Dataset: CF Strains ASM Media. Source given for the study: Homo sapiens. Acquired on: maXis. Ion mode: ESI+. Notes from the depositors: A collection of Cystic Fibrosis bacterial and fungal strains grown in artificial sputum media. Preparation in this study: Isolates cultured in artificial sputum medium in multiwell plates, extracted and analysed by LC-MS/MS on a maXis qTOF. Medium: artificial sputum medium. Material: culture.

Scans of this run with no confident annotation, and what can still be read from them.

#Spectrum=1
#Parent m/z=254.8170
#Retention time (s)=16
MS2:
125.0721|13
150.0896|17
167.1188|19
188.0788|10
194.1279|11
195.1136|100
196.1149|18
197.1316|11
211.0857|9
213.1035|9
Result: Not annotated.

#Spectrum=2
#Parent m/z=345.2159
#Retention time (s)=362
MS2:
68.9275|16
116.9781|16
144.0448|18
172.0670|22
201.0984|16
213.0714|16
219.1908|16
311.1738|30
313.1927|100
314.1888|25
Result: Ranked ion formulas (unconfirmed): C20H29N2O3+ 0.08.

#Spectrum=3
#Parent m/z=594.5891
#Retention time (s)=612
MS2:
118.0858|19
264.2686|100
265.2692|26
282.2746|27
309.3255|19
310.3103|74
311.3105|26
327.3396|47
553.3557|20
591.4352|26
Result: By mass alone: 118.0858 C5H12NO2+.

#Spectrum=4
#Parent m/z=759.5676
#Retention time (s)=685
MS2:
118.0923|12
127.0411|8
184.0730|100 [C5H15NO4P+]
185.0764|14
226.9425|8
319.2172|8
491.3241|9 [C24H48N2O6P+]
589.5422|9
756.4898|8
756.9874|8
Result: Tentative composition C41H80N2O8P+.
